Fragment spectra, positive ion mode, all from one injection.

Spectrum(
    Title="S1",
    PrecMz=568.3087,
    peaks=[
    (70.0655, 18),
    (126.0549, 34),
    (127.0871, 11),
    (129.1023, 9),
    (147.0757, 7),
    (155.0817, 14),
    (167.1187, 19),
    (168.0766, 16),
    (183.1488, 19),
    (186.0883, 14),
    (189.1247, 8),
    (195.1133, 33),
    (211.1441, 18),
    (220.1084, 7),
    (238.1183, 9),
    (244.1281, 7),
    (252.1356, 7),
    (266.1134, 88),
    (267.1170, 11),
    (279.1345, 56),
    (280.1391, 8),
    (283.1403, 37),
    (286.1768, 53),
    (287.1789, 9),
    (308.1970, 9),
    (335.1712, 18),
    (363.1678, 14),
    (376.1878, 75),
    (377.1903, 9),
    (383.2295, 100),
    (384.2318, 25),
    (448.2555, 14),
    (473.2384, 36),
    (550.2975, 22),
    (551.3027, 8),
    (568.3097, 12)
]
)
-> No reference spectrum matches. No confident formula. Neutral losses: H2O to 550.2975. Small ions: 168.0766 C7H10N3O2+, 167.1187 C9H15N2O+, 127.0871 C6H11N2O+, 70.0655 C4H8N+. Retention time: 2.9 min.

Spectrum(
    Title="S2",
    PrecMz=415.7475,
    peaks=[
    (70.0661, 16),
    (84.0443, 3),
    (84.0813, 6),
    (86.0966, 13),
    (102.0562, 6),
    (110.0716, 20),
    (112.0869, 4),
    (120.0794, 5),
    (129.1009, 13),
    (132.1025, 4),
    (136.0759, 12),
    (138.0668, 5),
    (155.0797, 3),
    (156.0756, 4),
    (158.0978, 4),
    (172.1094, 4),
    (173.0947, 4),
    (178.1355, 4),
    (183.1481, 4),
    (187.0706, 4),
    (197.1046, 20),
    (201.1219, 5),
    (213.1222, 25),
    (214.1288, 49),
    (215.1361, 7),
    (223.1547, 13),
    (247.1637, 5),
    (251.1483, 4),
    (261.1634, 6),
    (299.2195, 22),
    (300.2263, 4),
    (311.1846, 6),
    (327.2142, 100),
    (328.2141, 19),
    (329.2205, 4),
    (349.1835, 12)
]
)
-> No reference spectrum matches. No confident formula. Small ions: 110.0716 C5H8N3+, 86.0966 C5H12N+, 84.0813 C5H10N+, 70.0661 C4H8N+. Retention time: 3.0 min.

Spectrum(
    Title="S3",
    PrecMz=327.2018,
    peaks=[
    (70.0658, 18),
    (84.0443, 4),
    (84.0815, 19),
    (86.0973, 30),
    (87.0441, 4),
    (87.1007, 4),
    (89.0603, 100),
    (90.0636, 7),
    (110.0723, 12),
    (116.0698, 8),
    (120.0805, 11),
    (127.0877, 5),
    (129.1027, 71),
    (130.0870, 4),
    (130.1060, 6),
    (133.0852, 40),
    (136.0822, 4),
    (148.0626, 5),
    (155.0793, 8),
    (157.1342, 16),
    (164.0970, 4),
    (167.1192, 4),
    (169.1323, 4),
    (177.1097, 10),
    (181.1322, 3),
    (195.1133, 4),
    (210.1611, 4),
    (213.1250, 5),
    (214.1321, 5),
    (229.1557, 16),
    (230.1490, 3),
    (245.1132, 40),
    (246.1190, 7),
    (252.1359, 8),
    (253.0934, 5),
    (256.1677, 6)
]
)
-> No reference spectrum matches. No confident formula. Small ions: 157.1342 C8H17N2O+, 129.1027 C6H13N2O+, 120.0805 C8H10N+, 89.0603 C4H9O2+, 86.0973 C5H12N+, 84.0815 C5H10N+, 70.0658 C4H8N+. Retention time: 3.0 min.

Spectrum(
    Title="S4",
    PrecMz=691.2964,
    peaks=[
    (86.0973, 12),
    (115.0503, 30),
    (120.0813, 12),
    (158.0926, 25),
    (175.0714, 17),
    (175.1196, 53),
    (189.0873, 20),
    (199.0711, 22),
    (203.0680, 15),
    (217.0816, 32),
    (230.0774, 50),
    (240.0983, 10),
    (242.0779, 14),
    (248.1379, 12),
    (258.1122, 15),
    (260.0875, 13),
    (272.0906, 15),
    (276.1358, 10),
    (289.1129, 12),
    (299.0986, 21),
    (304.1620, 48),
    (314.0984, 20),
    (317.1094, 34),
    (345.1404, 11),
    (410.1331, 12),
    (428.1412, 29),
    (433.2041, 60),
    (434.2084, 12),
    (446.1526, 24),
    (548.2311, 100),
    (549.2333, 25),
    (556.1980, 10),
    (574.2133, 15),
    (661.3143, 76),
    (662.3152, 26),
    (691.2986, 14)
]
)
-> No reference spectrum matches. No confident formula. Small ions: 158.0926 C6H12N3O2+, 120.0813 C8H10N+, 115.0503 C4H7N2O2+, 86.0973 C5H12N+. Retention time: 3.1 min.

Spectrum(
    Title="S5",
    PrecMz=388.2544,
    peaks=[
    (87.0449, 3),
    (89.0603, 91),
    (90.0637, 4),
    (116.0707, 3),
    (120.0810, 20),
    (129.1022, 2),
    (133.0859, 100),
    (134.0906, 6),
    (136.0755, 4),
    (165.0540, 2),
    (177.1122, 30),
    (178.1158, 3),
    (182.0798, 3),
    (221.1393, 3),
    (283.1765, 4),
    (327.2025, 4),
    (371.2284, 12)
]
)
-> [M+NH4]+ of C16H34O9, probably Octaethylene glycol, OCCOCCOCCOCCOCCOCCOCCOCCO. Retention time: 3.1 min.
Ranked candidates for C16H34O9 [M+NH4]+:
  Octaethylene glycol, OCCOCCOCCOCCOCCOCCOCCOCCO 86%
  something else 14%
Peak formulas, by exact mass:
  89.0603 C4H9O2+ (piece *CCOCCO)
  133.0859 C6H13O3+ (piece *CCOCCOCCO)
  177.1122 C8H17O4+ (piece *CCOCCOCCOCCO)
  327.2025 C14H31O8+ (piece *OCCOCCOCCOCCOCCOCCOCCO)
  371.2284 C16H35O9+ loss of NH3

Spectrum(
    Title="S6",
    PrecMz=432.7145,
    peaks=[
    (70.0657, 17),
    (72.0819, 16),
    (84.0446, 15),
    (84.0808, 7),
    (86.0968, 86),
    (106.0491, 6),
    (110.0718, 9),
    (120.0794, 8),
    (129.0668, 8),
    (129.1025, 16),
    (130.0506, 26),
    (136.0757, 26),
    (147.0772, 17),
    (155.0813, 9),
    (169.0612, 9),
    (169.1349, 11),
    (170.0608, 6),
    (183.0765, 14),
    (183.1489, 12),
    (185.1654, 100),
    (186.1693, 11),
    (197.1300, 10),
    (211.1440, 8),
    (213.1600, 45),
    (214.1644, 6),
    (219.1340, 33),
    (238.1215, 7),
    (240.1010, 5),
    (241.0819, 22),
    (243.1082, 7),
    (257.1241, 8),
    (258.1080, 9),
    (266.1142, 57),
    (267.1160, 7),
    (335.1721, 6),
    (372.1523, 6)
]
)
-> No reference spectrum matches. No confident formula. Small ions: 169.1349 C9H17N2O+, 169.0612 C7H9N2O3+, 147.0772 C5H11N2O3+, 130.0506 C5H8NO3+, 129.1025 C6H13N2O+, 129.0668 C5H9N2O2+, 110.0718 C5H8N3+, 86.0968 C5H12N+, 84.0808 C5H10N+, 84.0446 C4H6NO+, 70.0657 C4H8N+. Retention time: 3.2 min.

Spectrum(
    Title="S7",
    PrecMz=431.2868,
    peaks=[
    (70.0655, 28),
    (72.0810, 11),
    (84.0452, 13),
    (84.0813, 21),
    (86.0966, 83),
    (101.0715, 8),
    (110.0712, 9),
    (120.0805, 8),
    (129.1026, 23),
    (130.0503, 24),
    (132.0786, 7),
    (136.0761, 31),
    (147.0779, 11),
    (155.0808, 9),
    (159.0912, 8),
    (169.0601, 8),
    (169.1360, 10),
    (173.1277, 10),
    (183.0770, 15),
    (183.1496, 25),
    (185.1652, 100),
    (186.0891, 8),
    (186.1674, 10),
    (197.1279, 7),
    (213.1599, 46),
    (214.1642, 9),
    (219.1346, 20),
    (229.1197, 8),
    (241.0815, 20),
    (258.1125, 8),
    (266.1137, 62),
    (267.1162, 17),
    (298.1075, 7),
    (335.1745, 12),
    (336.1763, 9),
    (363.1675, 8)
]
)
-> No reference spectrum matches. Tentative formulas, best first: C20H39N4O6+ 0.11. Small ions: 136.0761 C8H10NO+, 130.0503 C5H8NO3+, 129.1026 C6H13N2O+, 120.0805 C8H10N+, 110.0712 C5H8N3+, 101.0715 C4H9N2O+, 86.0966 C5H12N+, 84.0813 C5H10N+, 84.0452 C4H6NO+, 72.0810 C4H10N+, 70.0655 C4H8N+. Retention time: 3.2 min.

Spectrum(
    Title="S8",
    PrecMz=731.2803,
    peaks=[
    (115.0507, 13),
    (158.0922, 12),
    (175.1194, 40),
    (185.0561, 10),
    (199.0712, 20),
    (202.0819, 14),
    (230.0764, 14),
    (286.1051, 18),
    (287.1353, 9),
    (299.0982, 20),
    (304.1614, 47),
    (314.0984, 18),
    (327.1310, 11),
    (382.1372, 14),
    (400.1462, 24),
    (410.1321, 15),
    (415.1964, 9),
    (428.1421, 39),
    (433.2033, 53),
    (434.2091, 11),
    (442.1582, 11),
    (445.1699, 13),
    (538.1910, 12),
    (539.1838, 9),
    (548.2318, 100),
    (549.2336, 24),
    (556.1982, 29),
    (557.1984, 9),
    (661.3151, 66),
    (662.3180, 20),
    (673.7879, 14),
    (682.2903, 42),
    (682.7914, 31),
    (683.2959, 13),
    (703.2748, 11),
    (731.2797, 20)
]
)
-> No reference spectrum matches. No confident formula. Small ions: 115.0507 C4H7N2O2+. Retention time: 3.2 min.

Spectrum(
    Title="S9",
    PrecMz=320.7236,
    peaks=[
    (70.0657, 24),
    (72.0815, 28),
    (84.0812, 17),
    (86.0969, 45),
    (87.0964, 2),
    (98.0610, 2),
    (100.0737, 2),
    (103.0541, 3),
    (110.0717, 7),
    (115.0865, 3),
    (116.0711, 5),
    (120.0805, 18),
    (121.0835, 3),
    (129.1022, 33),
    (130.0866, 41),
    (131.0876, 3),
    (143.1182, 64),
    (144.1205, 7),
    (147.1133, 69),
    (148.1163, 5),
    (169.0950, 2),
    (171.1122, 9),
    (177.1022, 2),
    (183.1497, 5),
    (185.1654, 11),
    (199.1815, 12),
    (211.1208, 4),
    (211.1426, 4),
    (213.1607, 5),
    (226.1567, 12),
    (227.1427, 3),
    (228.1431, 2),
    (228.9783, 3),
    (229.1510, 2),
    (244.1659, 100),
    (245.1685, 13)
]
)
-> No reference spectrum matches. No confident formula. Small ions: 116.0711 C5H10NO2+, 110.0717 C5H8N3+, 86.0969 C5H12N+, 84.0812 C5H10N+, 72.0815 C4H10N+, 70.0657 C4H8N+. Retention time: 3.2 min.

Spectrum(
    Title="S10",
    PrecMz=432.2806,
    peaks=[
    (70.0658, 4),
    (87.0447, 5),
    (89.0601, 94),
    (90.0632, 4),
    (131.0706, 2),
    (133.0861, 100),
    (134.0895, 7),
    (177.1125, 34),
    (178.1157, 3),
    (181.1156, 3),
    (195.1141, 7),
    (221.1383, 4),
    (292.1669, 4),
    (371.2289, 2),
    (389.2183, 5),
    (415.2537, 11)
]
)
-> [M+NH4]+ of C18H38O10, probably Nonaethylene glycol, OCCOCCOCCOCCOCCOCCOCCOCCOCCO. Class: Organooxygen compounds. Retention time: 3.2 min.
Ranked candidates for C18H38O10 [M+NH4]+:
  Nonaethylene glycol, OCCOCCOCCOCCOCCOCCOCCOCCOCCO 87%
  something else 13%
Peak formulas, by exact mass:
  87.0447 C4H7O2+
  89.0601 C4H9O2+ (piece *CCOCCO)
  133.0861 C6H13O3+ (piece *CCOCCOCCO)
  177.1125 C8H17O4+ (piece *CCOCCOCCOCCO)
  221.1383 C10H21O5+ (piece *CCOCCOCCOCCOCCO)
  415.2537 C18H39O10+ loss of NH3

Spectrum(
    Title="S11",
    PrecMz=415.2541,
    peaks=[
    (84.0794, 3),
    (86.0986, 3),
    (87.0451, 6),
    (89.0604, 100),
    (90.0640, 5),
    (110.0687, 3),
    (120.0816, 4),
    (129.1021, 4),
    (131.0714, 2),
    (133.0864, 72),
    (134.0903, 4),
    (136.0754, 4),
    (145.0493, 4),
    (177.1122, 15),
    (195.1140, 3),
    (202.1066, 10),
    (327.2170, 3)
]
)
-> [M+H]+ of C18H38O10, probably Nonaethylene glycol, OCCOCCOCCOCCOCCOCCOCCOCCOCCO. Class: Organooxygen compounds. Retention time: 3.2 min.
Ranked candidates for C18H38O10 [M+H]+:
  Nonaethylene glycol, OCCOCCOCCOCCOCCOCCOCCOCCOCCO 89%
  something else 11%
Peak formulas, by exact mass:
  87.0451 C4H7O2+
  89.0604 C4H9O2+ (piece *CCOCCO)
  133.0864 C6H13O3+ (piece *CCOCCOCCO)
  177.1122 C8H17O4+ (piece *CCOCCOCCOCCO)

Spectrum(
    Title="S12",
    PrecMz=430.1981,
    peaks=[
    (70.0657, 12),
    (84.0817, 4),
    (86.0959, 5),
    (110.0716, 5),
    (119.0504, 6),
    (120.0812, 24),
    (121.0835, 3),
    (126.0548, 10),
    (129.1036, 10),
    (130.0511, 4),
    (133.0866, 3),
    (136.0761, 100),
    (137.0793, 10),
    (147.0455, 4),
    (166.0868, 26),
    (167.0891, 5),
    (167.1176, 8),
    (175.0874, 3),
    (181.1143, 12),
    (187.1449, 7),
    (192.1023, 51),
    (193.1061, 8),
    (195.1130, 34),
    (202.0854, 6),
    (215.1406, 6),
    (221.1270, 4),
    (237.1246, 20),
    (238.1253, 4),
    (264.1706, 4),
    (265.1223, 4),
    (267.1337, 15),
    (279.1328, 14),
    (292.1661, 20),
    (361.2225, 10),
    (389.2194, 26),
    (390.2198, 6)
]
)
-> Likely Tyr-Thr-Phe, CC(O)C(NC(=O)C(N)Cc1ccc(O)cc1)C(=O)NC(Cc1ccccc1)C(=O)O or a close isomer (C22H27N3O6, [M+H]+). Retention time: 3.3 min.
Ranked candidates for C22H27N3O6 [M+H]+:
  Tyr-Thr-Phe, CC(O)C(NC(=O)C(N)Cc1ccc(O)cc1)C(=O)NC(Cc1ccccc1)C(=O)O 71%
  something else 29%
Peak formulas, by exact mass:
  70.0657 C4H8N+
  86.0959 C5H12N+
  110.0716 C5H8N3+
  119.0504 C8H7O+
  120.0812 C8H10N+
  126.0548 C6H8NO2+
  129.1036 C6H13N2O+
  136.0761 C8H10NO+
  147.0455 C9H7O2+
  166.0868 C9H12NO2+
  167.1176 C9H15N2O+
  187.1449 C9H19N2O2+
  192.1023 C11H14NO2+
  195.1130 C10H15N2O2+
  215.1406 C10H19N2O3+
  237.1246 C12H17N2O3+
  267.1337 C13H19N2O4+
  292.1661 C15H22N3O3+

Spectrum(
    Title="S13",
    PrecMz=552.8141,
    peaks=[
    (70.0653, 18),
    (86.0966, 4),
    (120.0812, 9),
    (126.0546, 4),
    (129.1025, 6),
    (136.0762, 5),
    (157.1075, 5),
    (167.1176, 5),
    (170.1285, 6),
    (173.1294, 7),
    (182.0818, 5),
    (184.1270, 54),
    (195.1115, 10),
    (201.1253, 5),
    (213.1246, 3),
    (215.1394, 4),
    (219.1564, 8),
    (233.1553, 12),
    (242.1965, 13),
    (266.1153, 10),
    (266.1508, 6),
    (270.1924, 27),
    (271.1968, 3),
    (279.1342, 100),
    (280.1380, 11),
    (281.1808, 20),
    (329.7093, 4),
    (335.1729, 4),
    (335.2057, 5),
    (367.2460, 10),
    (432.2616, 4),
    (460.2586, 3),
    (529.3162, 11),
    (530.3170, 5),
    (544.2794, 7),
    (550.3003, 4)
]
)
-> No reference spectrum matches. No confident formula. Small ions: 173.1294 C8H17N2O2+, 136.0762 C8H10NO+, 129.1025 C6H13N2O+, 120.0812 C8H10N+, 70.0653 C4H8N+. Retention time: 3.3 min.

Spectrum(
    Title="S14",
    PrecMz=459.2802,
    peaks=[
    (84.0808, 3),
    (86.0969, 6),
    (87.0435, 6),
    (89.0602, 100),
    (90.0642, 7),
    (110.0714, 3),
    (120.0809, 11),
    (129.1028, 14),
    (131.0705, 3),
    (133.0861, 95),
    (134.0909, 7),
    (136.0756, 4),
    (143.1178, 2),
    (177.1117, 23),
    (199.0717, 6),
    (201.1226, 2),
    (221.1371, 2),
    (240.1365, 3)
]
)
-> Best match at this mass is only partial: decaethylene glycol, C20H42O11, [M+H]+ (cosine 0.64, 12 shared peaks). No confident formula. Small ions: 129.1028 C6H13N2O+, 120.0809 C8H10N+, 89.0602 C4H9O2+, 86.0969 C5H12N+. Retention time: 3.4 min.

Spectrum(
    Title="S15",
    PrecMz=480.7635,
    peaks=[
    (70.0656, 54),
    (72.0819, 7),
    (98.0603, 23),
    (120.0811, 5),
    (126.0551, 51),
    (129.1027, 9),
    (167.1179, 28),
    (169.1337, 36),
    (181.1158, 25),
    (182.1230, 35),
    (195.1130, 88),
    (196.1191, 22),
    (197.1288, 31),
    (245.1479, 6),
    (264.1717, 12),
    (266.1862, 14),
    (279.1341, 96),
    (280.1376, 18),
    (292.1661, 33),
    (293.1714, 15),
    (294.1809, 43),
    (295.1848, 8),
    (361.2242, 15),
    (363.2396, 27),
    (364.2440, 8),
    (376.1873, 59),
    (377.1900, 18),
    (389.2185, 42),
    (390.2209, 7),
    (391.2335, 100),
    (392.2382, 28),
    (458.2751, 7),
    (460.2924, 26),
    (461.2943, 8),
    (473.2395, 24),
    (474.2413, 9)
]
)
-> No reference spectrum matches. No confident formula. Small ions: 129.1027 C6H13N2O+, 120.0811 C8H10N+, 98.0603 C5H8NO+, 70.0656 C4H8N+. Retention time: 3.4 min.

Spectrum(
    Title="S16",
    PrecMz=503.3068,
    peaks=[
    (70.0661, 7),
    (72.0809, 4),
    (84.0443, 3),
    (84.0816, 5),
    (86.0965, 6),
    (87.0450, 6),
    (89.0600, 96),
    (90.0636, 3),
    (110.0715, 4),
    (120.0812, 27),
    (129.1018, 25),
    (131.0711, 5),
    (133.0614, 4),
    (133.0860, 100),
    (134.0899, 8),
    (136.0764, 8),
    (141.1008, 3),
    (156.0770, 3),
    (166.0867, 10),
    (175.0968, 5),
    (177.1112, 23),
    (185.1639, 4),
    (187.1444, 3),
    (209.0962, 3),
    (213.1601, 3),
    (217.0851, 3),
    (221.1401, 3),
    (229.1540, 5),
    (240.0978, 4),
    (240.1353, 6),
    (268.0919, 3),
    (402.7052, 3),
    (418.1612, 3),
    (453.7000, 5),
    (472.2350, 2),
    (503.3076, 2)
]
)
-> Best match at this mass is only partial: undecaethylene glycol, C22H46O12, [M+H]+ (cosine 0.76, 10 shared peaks). No confident formula. Small ions: 136.0764 C8H10NO+, 120.0812 C8H10N+, 89.0600 C4H9O2+, 87.0450 C4H7O2+, 86.0965 C5H12N+. Retention time: 3.5 min.

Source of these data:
Organism or sample type: Homo sapiens
Acquired on: maXis
Run details: treatment: before tooth brushing; extract: methanol; time: time point 1; material: saliva
Title: SEED - Saliva Metabolomics
Tags: SEED, Saliva
Repository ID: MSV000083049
